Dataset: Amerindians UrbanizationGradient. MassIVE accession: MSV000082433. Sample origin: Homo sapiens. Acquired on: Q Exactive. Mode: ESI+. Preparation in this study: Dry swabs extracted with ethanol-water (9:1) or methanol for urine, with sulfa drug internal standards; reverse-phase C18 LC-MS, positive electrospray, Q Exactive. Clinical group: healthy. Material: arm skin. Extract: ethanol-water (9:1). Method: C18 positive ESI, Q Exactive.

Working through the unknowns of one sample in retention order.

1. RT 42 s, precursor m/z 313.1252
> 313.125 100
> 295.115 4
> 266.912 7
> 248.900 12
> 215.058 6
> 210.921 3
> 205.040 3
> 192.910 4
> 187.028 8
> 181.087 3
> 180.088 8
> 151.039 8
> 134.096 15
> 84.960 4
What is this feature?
Tentative composition C13H22NaO7+. Another ion of the same compound would help confirm this.

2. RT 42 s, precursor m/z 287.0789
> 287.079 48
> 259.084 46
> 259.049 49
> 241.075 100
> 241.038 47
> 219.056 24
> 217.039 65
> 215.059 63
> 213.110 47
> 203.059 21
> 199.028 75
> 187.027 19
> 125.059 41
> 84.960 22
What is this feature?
Tentative composition C16H12N2NaO2+. Another ion of the same compound would help confirm this. Estimated probability 0.55.
Assigned peaks: 287.079 precursor; 259.084 C15H12N2NaO+; 259.049 C14H8N2NaO2+; 241.075 C15H10N2Na+

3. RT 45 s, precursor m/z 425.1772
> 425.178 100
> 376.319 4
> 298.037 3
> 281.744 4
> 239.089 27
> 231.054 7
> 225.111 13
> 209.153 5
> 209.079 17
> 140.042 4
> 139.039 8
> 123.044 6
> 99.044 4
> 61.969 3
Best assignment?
Likely formula C19H30O9 ([M+Na]+, ion C19H30NaO9+). Another ion of the same compound would help confirm this. Estimated probability 0.87.
Assigned peaks: 425.178 precursor; 239.089 C10H16NaO5+; 225.111 C10H18NaO4+; 209.153 C13H21O2+; 209.079 C9H14NaO4+; 139.039 C7H7O3+; 123.044 C7H7O2+; 99.044 C5H7O2+

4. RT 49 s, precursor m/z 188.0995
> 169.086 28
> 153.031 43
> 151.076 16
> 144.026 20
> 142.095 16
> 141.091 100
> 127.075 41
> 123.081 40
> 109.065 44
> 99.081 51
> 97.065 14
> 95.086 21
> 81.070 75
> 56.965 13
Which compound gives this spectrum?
Likely formula C9H14O4 ([M+H]+, ion C9H15O4+). What was isolated is the M+1 isotope of that ion. Estimated probability 0.91.

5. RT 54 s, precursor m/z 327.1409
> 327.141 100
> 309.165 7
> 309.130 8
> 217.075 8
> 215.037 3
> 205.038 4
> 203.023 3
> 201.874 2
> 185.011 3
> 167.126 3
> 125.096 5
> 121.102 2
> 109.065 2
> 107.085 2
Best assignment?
Tentative composition C14H24NaO7+. Another ion of the same compound would help confirm this.

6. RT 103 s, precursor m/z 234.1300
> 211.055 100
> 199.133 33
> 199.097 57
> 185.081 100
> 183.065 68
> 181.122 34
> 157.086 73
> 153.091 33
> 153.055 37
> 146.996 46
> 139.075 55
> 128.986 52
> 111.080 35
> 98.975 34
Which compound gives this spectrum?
No formula scored well. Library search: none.

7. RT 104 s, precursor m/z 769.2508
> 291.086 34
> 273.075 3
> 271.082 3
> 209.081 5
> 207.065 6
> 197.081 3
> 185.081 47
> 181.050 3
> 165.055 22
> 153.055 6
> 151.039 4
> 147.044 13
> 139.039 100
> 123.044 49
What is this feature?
Tentative composition C35H45O19+. Estimated probability 0.67.
Assigned peaks: 291.086 C15H15O6+; 209.081 C11H13O4+; 207.065 C11H11O4+; 185.081 C9H13O4+; 165.055 C9H9O3+; 153.055 C8H9O3+; 151.039 C8H7O3+; 147.044 C9H7O2+; 139.039 C7H7O3+; 123.044 C7H7O2+

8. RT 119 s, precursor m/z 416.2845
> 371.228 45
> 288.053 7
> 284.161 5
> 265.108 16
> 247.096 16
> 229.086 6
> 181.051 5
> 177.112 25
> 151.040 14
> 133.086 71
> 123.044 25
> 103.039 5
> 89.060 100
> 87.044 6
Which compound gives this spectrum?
Tentative composition C18H42NO9+. Estimated probability 0.63.
Ranked candidates for C18H38O9 [M+NH4]+: 3,6,9,12,15,18,21,24-octaoxahexacosan-1-ol, CCOCCOCCOCCOCCOCCOCCOCCOCCO 19%; not listed 81%
Assigned peaks: 371.228 C16H35O9+; 181.051 C9H9O4+; 177.112 C8H17O4+; 151.040 C8H7O3+; 123.044 C7H7O2+; 103.039 C4H7O3+; 89.060 C4H9O2+; 87.044 C4H7O2+

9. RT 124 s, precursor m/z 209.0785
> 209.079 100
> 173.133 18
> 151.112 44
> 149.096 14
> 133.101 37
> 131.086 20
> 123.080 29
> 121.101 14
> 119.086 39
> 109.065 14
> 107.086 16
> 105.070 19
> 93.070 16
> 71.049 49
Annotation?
By mass alone: 107.086 C8H11+, 93.070 C7H9+, 71.049 C4H7O+. No formula scored well. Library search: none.

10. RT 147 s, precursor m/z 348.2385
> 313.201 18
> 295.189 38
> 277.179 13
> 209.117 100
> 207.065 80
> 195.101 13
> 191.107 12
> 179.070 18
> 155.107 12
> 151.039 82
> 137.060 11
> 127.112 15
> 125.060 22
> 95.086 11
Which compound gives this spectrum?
Likely formula C17H30O6 ([M+NH4]+, ion C17H34NO6+). Estimated probability 0.81.
Assigned peaks: 313.201 C17H29O5+; 295.189 C17H27O4+; 277.179 C17H25O3+; 191.107 C12H15O2+; 179.070 C10H11O3+; 155.107 C9H15O2+; 151.039 C8H7O3+; 137.060 C8H9O2+; 127.112 C8H15O+; 125.060 C7H9O2+; 95.086 C7H11+

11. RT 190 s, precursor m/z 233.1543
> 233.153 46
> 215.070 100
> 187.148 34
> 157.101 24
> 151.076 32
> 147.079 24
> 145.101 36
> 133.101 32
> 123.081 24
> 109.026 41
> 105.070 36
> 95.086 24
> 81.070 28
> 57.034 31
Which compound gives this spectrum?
Composition C15H21O2+; not identified further. Estimated probability 1.00.
Ranked candidates: C=C1C(=O)OC2CC3(C)CCCC(=C)C3CC12 as [M+H]+ 30%; CC1=CC2(C(C)(C)O)CC3(OC2=O)C(C)CCC13 as [M+H-H2O]+ 3%; not listed 67%
Assigned peaks: 233.153 precursor; 187.148 C14H19+; 157.101 C12H13+; 151.076 C9H11O2+; 145.101 C11H13+; 105.070 C8H9+; 95.086 C7H11+; 81.070 C6H9+; 57.034 C3H5O+

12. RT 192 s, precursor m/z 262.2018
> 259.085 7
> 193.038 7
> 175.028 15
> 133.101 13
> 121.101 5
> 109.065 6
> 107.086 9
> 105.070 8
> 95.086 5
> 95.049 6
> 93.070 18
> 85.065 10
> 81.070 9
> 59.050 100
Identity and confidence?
Tentative composition C13H28NO4+. Another ion of the same compound would help confirm this. Estimated probability 0.65.
Assigned peaks: 109.065 C7H9O+; 107.086 C8H11+; 105.070 C8H9+; 95.086 C7H11+; 95.049 C6H7O+; 93.070 C7H9+; 85.065 C5H9O+; 81.070 C6H9+; 59.050 C3H7O+

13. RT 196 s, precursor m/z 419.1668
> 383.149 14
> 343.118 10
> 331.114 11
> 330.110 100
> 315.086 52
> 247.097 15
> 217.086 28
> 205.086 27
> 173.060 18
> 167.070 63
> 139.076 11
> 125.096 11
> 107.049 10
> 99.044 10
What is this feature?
[M+H]+ of C22H26O8; best candidate, uncertain: syringaresinol, COc1cc(C2OCC3C(c4cc(OC)c(O)c(OC)c4)OCC23)cc(OC)c1O. Estimated probability 0.53.
Ranked candidates for C22H26O8 [M+H]+: syringaresinol, COc1cc(C2OCC3C(c4cc(OC)c(O)c(OC)c4)OCC23)cc(OC)c1O 53%; not listed 47%
Assigned peaks: 383.149 C22H23O6+; 343.118 C19H19O6+; 330.110 C18H18O6+•; 315.086 C17H15O6+; 247.097 C14H15O4+; 217.086 C13H13O3+; 205.086 C12H13O3+; 173.060 C11H9O2+; 167.070 C9H11O3+; 139.076 C8H11O2+; 107.049 C7H7O+; 99.044 C5H7O2+

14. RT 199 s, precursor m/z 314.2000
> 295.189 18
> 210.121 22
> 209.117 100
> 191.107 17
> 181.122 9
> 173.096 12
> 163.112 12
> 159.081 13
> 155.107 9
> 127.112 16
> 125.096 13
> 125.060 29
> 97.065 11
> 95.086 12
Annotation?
By mass alone: 95.086 C7H11+. No formula scored well. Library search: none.

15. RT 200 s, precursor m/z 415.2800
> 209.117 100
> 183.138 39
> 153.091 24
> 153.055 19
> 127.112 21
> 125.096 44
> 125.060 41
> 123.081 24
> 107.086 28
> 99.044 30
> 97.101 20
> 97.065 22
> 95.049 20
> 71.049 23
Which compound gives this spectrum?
By mass alone: 107.086 C8H11+, 97.101 C7H13+, 71.049 C4H7O+. Candidate ion formulas, none certain: C21H39N2O6+, score 0.47; C24H40NaO4+, score 0.17. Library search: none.

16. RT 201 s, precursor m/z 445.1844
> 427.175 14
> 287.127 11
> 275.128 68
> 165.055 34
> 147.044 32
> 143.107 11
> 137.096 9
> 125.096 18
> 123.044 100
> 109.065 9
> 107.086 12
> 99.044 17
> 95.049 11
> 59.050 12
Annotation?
Tentative composition C24H29O8+. This scan alone may not settle the call. Estimated probability 0.75.
Assigned peaks: 427.175 C24H27O7+; 287.127 C17H19O4+; 275.128 C16H19O4+; 165.055 C9H9O3+; 147.044 C9H7O2+; 143.107 C8H15O2+; 137.096 C9H13O+; 123.044 C7H7O2+; 109.065 C7H9O+; 107.086 C8H11+; 99.044 C5H7O2+; 95.049 C6H7O+; 59.050 C3H7O+

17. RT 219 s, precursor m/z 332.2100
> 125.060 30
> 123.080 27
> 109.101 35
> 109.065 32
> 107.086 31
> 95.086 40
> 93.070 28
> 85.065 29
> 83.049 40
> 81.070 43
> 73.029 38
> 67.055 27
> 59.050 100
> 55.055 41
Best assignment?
By mass alone: 109.101 C8H13+, 107.086 C8H11+, 95.086 C7H11+, 93.070 C7H9+, 85.065 C5H9O+, 81.070 C6H9+, 73.029 C3H5O2+, 67.055 C5H7+, 59.050 C3H7O+, 55.055 C4H7+. No formula scored well. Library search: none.

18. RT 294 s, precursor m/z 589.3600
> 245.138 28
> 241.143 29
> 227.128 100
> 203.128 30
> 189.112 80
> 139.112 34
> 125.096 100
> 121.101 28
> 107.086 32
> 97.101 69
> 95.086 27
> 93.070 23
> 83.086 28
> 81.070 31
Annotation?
Tentative composition C30H53O11+.
Assigned peaks: 245.138 C12H21O5+; 241.143 C13H21O4+; 227.128 C12H19O4+; 203.128 C10H19O4+; 189.112 C9H17O4+; 139.112 C9H15O+; 107.086 C8H11+; 97.101 C7H13+; 95.086 C7H11+; 93.070 C7H9+; 83.086 C6H11+; 81.070 C6H9+

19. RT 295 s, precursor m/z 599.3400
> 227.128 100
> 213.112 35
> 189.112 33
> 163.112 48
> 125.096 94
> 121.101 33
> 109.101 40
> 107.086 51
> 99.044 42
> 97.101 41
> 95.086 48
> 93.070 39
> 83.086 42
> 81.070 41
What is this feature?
By mass alone: 109.101 C8H13+, 107.086 C8H11+, 97.101 C7H13+, 95.086 C7H11+, 93.070 C7H9+, 83.086 C6H11+, 81.070 C6H9+. Candidate ion formulas, none certain: C31H51O11+, score 0.18. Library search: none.

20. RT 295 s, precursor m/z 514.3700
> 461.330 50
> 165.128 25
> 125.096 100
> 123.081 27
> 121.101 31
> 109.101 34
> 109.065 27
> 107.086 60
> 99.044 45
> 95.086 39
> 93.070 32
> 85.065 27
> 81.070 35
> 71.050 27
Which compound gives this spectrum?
By mass alone: 165.128 C11H17O+, 109.101 C8H13+, 107.086 C8H11+, 95.086 C7H11+, 93.070 C7H9+, 81.070 C6H9+, 71.050 C4H7O+. Candidate ion formulas, none certain: C35H48NO2+, score 0.21. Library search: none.

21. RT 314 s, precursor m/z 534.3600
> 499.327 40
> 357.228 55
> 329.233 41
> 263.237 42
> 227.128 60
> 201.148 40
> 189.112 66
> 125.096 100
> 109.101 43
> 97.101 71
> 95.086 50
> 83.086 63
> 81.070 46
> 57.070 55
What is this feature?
Likely formula C27H48O9 ([M+NH4]+, ion C27H52NO9+). This scan alone may not settle the call. Estimated probability 0.84.
Assigned peaks: 499.327 C27H47O8+; 357.228 C19H33O6+; 329.233 C18H33O5+; 263.237 C18H31O+; 227.128 C12H19O4+; 201.148 C11H21O3+; 189.112 C9H17O4+; 109.101 C8H13+; 97.101 C7H13+; 95.086 C7H11+; 83.086 C6H11+; 81.070 C6H9+; 57.070 C4H9+

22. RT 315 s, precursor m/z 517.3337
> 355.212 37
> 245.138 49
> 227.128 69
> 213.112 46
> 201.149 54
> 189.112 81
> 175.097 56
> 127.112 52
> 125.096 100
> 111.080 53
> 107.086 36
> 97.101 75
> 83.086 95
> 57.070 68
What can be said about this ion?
Tentative composition C27H49O9+.
Assigned peaks: 355.212 C19H31O6+; 245.138 C12H21O5+; 227.128 C12H19O4+; 213.112 C11H17O4+; 201.149 C11H21O3+; 189.112 C9H17O4+; 175.097 C8H15O4+; 127.112 C8H15O+; 111.080 C7H11O+; 107.086 C8H11+; 97.101 C7H13+; 83.086 C6H11+; 57.070 C4H9+

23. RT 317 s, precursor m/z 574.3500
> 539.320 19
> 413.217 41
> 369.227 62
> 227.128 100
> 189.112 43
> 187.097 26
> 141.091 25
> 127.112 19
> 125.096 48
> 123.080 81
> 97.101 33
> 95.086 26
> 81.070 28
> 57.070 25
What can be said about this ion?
Candidate ion formulas, none certain: C29H53NO8P+, score 0.53; C31H48N3O7+, score 0.11. If right, neutral C29H52NO8P, [M+H]+. If C29H53NO8P+: assigned ions: 227.128 C12H19O4+, 189.112 C9H17O4+, 187.097 C9H15O4+, 141.091 C8H13O2+, 127.112 C8H15O+, 97.101 C7H13+, 95.086 C7H11+, 81.070 C6H9+, 57.070 C4H9+. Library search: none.

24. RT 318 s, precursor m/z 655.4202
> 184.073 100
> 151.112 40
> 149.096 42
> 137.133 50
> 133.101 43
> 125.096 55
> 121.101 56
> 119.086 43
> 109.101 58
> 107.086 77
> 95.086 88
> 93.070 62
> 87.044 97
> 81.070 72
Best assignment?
By mass alone: 137.133 C10H17+, 119.086 C9H11+, 109.101 C8H13+, 107.086 C8H11+, 95.086 C7H11+, 93.070 C7H9+, 87.044 C4H7O2+, 81.070 C6H9+. Candidate ion formulas, none certain: C39H59O8+, score 0.47. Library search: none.

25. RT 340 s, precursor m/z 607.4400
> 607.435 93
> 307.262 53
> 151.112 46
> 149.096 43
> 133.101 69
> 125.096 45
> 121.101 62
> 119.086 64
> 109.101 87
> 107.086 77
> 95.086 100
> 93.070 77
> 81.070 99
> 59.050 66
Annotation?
Candidate ion formulas, none certain: C32H63O10+, score 0.53. If right, neutral C32H62O10, [M+H]+. If C32H63O10+: main product ions: 307.262 C20H35O2+, 151.112 C10H15O+, 119.086 C9H11+, 109.101 C8H13+, 107.086 C8H11+, 95.086 C7H11+, 93.070 C7H9+, 81.070 C6H9+, 59.050 C3H7O+. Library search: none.

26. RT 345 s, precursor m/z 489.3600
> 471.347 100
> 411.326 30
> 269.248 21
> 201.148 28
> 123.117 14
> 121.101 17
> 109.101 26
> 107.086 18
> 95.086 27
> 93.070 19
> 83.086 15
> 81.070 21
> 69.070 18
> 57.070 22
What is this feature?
Tentative composition C30H49O5+. Estimated probability 0.59.
Assigned peaks: 471.347 C30H47O4+; 411.326 C28H43O2+; 269.248 C17H33O2+; 201.148 C11H21O3+; 123.117 C9H15+; 109.101 C8H13+; 107.086 C8H11+; 95.086 C7H11+; 93.070 C7H9+; 83.086 C6H11+; 81.070 C6H9+; 69.070 C5H9+; 57.070 C4H9+

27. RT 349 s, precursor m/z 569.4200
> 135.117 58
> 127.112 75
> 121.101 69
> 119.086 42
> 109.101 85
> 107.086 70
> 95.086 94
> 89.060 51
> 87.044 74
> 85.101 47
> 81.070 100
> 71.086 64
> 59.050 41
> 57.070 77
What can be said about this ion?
Likely formula C36H56O5 ([M+H]+, ion C36H57O5+). Estimated probability 0.82.
Assigned peaks: 135.117 C10H15+; 127.112 C8H15O+; 119.086 C9H11+; 109.101 C8H13+; 107.086 C8H11+; 95.086 C7H11+; 87.044 C4H7O2+; 85.101 C6H13+; 81.070 C6H9+; 71.086 C5H11+; 59.050 C3H7O+; 57.070 C4H9+

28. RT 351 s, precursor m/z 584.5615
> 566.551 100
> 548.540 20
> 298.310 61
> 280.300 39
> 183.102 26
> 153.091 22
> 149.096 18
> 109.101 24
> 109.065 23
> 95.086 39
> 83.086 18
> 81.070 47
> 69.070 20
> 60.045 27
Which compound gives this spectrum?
Likely formula C36H73NO4 ([M+H]+, ion C36H74NO4+). Estimated probability 0.92.
Assigned peaks: 566.551 C36H72NO3+; 548.540 C36H70NO2+; 298.310 C19H40NO+; 280.300 C19H38N+; 183.102 C10H15O3+; 153.091 C9H13O2+; 109.101 C8H13+; 109.065 C7H9O+; 95.086 C7H11+; 83.086 C6H11+; 81.070 C6H9+; 69.070 C5H9+; 60.045 C2H6NO+

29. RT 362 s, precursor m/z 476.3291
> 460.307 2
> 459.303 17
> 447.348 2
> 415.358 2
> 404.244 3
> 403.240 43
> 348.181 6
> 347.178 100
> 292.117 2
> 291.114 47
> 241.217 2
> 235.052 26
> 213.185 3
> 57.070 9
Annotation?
[M+NH4]+ of C28H43O3P; best candidate, uncertain: bis(2,4-ditert-butylphenyl) hydrogen phosphite, CC(C)(C)c1ccc(OP(O)Oc2ccc(C(C)(C)C)cc2C(C)(C)C)c(C(C)(C)C)c1. Estimated probability 0.58.
Ranked candidates for C28H43O3P [M+NH4]+: bis(2,4-ditert-butylphenyl) hydrogen phosphite, CC(C)(C)c1ccc(OP(O)Oc2ccc(C(C)(C)C)cc2C(C)(C)C)c(C(C)(C)C)c1 58%; not listed 42%
Assigned peaks: 459.303 C28H44O3P+; 403.240 C24H36O3P+; 347.178 C20H28O3P+; 291.114 C16H20O3P+; 235.052 C12H12O3P+; 57.070 C4H9+
